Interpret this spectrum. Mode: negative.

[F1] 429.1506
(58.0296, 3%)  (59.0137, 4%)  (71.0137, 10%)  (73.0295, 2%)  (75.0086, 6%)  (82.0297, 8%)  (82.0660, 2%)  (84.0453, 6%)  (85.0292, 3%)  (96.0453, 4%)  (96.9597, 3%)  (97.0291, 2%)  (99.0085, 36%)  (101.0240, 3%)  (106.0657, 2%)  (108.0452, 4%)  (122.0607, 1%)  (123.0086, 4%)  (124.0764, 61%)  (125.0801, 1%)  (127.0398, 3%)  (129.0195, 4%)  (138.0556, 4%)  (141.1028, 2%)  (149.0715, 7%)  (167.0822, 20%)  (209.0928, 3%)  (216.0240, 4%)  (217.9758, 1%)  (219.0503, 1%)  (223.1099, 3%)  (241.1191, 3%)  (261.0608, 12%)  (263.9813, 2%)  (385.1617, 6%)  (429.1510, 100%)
Tentative formulas, best first: C18H25N2O10- 0.77. Top candidate: [M-H]- of C18H26N2O10. Fragments with one fitting formula: 167.0822 C8H11N2O2-, 124.0764 C7H10NO-, 99.0085 C4H3O3-, 82.0297 C4H4NO-, 71.0137 C3H3O2-.
